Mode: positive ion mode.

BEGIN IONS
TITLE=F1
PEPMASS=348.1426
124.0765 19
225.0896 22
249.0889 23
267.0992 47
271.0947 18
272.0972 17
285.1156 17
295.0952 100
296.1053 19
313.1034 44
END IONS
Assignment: Ion formula C18H22NO6+; adduct and structure open. A better scan would help confirm this. Retention time: 200 s.

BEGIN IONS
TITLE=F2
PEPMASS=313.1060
221.0967 11
225.0909 23 C15H13O2+ (C3H4O3 lost)
231.0852 5
249.0916 19
267.1025 43
268.1064 11
277.0854 7 C18H13O3+ (2 H2O lost)
295.0958 100 C18H15O4+ (H2O lost)
296.0979 18
313.1053 14 C18H17O5+ (precursor)
END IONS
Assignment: C18H17O5+; most likely C18H16O5 as [M+H]+. No structure assigned. A better scan would help confirm this. Confidence 0.81. Retention time: 201 s.

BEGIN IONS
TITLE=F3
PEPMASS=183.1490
156.1375 100 C9H18NO+ (HCN lost)
157.1432 7
159.9669 11
183.1485 92 C10H19N2O+ (precursor)
END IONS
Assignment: C10H19N2O+; most likely C10H18N2O as [M+H]+. No structure assigned. Confidence 0.89. Retention time: 204 s.

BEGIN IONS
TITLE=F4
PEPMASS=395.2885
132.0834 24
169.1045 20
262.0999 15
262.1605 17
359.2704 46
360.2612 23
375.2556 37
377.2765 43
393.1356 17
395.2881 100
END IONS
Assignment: Neutral losses: H2O to 377.2765. Retention time: 205 s.

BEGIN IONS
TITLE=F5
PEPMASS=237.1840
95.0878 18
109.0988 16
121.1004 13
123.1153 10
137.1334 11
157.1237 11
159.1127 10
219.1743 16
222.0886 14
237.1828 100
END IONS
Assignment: Tentative composition C15H25O2+. Retention time: 209 s.

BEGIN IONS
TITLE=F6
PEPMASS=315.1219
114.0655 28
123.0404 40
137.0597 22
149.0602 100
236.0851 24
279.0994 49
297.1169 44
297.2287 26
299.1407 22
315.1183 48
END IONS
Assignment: Tentative composition C18H19O5+. Much of the strong signal is not assigned to this ion. Retention time: 213 s.

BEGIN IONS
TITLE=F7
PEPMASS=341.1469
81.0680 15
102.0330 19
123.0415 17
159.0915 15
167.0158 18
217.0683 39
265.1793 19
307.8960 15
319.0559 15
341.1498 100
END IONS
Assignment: Low-mass fragments fit 159.0915 C10H11N2+, 102.0330 C7H4N+. Possible markers: 159.0915 (tryptophan immonium). Retention time: 214 s.

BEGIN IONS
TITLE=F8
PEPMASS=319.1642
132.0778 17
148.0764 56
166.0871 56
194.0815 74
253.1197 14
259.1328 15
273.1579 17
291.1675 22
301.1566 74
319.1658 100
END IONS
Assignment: Ion formula C17H23N2O4+; adduct and structure open. A better scan would help confirm this. Retention time: 214 s.

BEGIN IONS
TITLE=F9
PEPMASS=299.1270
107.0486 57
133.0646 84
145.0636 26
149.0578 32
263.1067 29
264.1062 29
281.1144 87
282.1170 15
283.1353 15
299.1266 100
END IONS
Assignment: [M+H]+ of C18H18O4; best candidate, uncertain: Enterolactone, O=C1OCC(Cc2cccc(O)c2)C1Cc1cccc(O)c1. Retention time: 217 s.

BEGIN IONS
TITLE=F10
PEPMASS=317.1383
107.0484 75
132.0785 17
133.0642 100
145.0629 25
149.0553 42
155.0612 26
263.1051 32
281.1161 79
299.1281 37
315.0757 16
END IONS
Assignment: C18H21O5+; most likely C18H20O5 as [M+H]+. No structure assigned. Retention time: 217 s.

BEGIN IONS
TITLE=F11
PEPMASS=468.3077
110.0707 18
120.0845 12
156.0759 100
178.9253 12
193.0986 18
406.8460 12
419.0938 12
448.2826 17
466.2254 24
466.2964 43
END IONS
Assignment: Low-mass fragments fit 156.0759 C6H10N3O2+, 110.0707 C5H8N3+. Possible markers: 110.0707 (histidine immonium). Retention time: 219 s.

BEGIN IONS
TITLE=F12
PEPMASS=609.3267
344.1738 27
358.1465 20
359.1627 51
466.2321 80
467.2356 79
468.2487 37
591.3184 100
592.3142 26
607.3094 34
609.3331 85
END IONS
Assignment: No annotation. Retention time: 221 s.

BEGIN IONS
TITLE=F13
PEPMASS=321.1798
108.0795 23 C7H10N+
136.0750 39 C8H10NO+
147.0447 36
150.0903 69 C9H12NO+
168.1008 66 C9H14NO2+
178.0845 43
196.0959 42 C10H14NO3+
293.1852 25 C16H25N2O3+ (CO lost)
303.1678 73
321.1796 100 C17H25N2O4+ (precursor)
END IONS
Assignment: C17H25N2O4+; most likely C17H24N2O4 as [M+H]+. No structure assigned. Confidence 0.91. Retention time: 224 s.

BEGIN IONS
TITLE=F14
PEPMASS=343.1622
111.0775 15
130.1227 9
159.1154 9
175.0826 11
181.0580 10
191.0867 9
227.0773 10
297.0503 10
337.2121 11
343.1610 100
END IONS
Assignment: Tentative composition C17H24N2NaO4+. Retention time: 224 s.

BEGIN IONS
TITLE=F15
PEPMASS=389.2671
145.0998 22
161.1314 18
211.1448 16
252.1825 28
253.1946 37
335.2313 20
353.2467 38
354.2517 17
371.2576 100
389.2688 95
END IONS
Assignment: Tentative composition C24H37O4+. Retention time: 226 s.

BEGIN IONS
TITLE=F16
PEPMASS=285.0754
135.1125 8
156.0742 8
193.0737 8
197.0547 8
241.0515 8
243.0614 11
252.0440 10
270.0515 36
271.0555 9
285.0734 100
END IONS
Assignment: Ion formula C16H13O5+; adduct and structure open. Retention time: 229 s.

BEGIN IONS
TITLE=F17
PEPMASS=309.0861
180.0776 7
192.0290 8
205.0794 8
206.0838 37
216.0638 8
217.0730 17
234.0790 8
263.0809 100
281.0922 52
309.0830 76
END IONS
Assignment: Neutral losses: CH2O2 to 263.0809. Retention time: 234 s.

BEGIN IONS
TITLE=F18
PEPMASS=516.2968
126.0217 36 C2H8NO3S+
159.1149 12
199.1494 9
319.2385 11
337.2502 32 C24H33O+
355.2621 10 C24H35O2+
462.2665 56 C26H40NO4S+ (3 H2O lost)
480.2775 100
481.2816 19
498.2847 27 C26H44NO6S+ (H2O lost)
END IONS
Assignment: Ion formula C26H46NO7S+; adduct and structure open. Confidence 1.00. Retention time: 234 s.

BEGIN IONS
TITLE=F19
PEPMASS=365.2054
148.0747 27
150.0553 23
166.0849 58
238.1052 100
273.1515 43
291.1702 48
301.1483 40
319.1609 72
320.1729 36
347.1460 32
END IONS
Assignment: Low-mass fragments fit 148.0747 C9H10NO+. Retention time: 237 s.

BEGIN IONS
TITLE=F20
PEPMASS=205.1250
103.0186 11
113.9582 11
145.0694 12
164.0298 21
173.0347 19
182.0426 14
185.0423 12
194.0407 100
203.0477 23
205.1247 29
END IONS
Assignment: Tentative composition C10H21O2S+. A better scan would help confirm this. Much of the strong signal is not assigned to this ion. Retention time: 238 s.

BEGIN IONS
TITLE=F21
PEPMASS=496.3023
124.9982 8
130.0613 6
133.0643 9 C9H9O+
165.1005 7
184.0728 100 C5H15NO4P+
253.1864 8
478.2829 10
479.3136 10
494.2853 7
496.3024 34 C23H47NO8P+ (precursor)
END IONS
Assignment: Tentatively the lipid PC 15:0 (C23H46NO8P, [M+H]+). Confidence 0.65. Retention time: 238 s.

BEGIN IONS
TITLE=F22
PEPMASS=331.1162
109.0980 7
156.0594 7
211.0742 85 C14H11O2+
212.0786 18
235.2486 7
253.0839 100 C16H13O3+ (C2H6O3 lost)
254.0874 14
271.0971 43
295.0939 12
313.1086 14
END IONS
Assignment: Tentative composition C18H19O6+. A better scan would help confirm this. Confidence 0.86. Retention time: 239 s.

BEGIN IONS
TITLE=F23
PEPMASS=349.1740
211.0719 16
229.1394 16
230.1362 14
253.0833 10
257.1279 100 C15H17N2O2+ (C3H8O3 lost)
258.1288 22
259.1394 11
295.0974 10
303.1319 68 C16H19N2O4+ (C2H6O lost)
313.1050 27
END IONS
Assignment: C18H25N2O5+; most likely C18H24N2O5 as [M+H]+. No structure assigned. A better scan would help confirm this. Confidence 0.73. Retention time: 239 s.

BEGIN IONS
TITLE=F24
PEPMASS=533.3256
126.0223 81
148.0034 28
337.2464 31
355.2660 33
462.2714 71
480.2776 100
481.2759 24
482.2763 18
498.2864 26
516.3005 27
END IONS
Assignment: Tentative composition C26H49N2O7S+. Retention time: 240 s.

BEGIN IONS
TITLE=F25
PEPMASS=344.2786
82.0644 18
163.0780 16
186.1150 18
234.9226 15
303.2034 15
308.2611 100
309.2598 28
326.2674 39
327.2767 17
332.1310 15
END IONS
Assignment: Ion formula C19H38NO4+; adduct and structure open. Much of the strong signal is not assigned to this ion. Retention time: 243 s.

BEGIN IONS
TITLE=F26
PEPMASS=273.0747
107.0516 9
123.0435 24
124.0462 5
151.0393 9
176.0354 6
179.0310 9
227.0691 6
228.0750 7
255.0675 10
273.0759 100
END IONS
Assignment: Tentative composition C15H13O5+. Retention time: 246 s.

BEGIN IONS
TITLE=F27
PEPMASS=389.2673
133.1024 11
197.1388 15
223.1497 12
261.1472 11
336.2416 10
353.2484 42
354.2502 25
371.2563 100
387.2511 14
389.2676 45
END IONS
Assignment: C24H37O4+; most likely C24H36O4 as [M+H]+. No structure assigned. Retention time: 250 s.

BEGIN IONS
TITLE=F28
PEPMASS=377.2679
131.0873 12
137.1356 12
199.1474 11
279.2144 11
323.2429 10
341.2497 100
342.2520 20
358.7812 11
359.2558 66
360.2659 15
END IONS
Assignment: C23H37O4+; most likely C23H36O4 as [M+H]+. No structure assigned. Retention time: 255 s.

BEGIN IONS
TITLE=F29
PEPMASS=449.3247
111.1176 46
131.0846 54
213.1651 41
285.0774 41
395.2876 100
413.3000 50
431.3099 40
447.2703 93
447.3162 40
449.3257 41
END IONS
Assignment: Tentative composition C27H45O5+. Much of the strong signal is not assigned to this ion. Retention time: 255 s.

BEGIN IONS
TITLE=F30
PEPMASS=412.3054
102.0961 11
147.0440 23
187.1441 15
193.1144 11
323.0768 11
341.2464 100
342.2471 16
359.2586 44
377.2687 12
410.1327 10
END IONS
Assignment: Ion formula C23H42NO5+; adduct and structure open. Retention time: 257 s.

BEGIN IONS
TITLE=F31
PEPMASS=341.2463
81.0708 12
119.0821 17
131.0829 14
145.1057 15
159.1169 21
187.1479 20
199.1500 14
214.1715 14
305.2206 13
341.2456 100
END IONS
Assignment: Tentative composition C23H33O2+. Retention time: 258 s.

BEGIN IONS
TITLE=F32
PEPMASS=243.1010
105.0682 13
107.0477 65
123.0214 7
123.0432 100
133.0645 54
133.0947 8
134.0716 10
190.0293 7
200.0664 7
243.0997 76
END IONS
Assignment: Low-mass fragments fit 123.0432 C7H7O2+. Retention time: 261 s.

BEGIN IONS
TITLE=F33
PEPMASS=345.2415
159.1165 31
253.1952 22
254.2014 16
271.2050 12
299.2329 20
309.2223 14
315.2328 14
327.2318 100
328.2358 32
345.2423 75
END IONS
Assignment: Tentative composition C22H33O3+. This ion alone may not settle the call. Retention time: 262 s.

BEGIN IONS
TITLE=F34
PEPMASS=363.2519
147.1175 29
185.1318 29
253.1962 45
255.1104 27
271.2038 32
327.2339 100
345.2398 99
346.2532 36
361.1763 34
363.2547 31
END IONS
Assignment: Ion formula C22H35O4+; adduct and structure open. Retention time: 264 s.

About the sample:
Source: Mus musculus
MS platform: maXis
Health: autism spectrum disorder model
Title: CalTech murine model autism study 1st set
